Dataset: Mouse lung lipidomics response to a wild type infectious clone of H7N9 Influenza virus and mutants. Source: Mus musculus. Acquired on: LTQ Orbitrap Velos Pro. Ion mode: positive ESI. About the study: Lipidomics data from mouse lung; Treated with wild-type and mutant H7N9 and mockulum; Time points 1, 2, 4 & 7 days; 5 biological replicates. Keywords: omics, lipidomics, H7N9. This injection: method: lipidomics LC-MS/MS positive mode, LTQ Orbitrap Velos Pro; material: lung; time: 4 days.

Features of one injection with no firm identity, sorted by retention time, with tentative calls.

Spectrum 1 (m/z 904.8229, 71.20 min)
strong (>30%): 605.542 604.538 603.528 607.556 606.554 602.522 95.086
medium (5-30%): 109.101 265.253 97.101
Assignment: Ion formula C57H108NO6+; adduct and structure open. The selected precursor is its M+2 isotope peak.

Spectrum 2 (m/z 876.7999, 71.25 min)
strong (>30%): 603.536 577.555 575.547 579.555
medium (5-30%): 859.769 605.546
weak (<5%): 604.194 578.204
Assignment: Tentative composition C55H106NO6+.
Peaks:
- 603.536 C39H71O4+
- 577.555 C38H73O3+

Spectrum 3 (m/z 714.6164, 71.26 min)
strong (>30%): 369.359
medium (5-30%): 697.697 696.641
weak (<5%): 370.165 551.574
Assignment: Tentative composition C49H80NO2+. Likely class: Steroids and steroid derivatives.

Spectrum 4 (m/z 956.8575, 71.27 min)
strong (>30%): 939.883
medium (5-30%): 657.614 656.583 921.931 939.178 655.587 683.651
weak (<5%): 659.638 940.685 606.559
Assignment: Tentative composition C61H114NO6+. A better scan would help confirm this. Some main peaks are unassigned, so the spectrum may be mixed.

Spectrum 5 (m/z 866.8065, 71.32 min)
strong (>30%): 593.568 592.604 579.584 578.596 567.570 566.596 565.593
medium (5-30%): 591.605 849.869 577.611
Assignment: Ion formula C54H106NO6+; adduct and structure open. The selected precursor is its M+2 isotope peak.

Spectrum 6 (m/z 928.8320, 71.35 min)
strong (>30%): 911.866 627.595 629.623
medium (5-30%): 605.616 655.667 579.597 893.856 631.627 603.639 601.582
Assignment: Tentative composition C59H110NO6+. A better scan would help confirm this.

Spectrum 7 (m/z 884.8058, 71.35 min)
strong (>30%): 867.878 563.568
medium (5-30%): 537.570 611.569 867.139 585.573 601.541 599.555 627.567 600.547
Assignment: Tentative composition C57H106NO5+. A better scan would help confirm this.

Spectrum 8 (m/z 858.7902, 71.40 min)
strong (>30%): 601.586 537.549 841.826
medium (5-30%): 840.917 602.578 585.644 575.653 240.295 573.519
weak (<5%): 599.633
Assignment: Tentative composition C55H104NO5+. A better scan would help confirm this. Some main peaks are unassigned, so the spectrum may be mixed.

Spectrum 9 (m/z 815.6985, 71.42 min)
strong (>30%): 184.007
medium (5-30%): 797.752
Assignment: Tentative composition C47H96N2O6P+. A better scan would help confirm this.

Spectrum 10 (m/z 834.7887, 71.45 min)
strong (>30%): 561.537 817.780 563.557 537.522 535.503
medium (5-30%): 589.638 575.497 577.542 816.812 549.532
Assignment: Ion formula C53H104NO5+; adduct and structure open.

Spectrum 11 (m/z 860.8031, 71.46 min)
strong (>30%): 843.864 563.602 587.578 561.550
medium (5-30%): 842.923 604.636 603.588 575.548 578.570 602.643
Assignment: Tentative composition C55H106NO5+. This ion alone may not settle the call.
Peaks:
- 604.636 C41H82NO+
- 587.578 C40H75O2+

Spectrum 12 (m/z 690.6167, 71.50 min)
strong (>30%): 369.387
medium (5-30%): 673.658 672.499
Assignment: Tentative composition C47H80NO2+. A better scan would help confirm this. Some main peaks are unassigned, so the spectrum may be mixed.

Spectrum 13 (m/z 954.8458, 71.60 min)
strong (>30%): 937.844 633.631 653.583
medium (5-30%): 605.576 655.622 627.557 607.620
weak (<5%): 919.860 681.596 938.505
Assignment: Tentative composition C61H112NO6+. A better scan would help confirm this.
Peaks:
- 937.844 C61H111NO5+•
- 655.622 C41H83O5+
- 633.631 C46H81+
- 627.557 C38H75O6+
- 607.620 C44H79+

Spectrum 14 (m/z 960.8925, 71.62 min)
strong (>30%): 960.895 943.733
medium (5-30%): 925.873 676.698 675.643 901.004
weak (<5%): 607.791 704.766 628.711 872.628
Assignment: Tentative composition C61H118NO6+.

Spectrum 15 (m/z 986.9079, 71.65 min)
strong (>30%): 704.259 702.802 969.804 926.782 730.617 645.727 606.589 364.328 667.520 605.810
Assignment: Tentative composition C63H120NO6+.
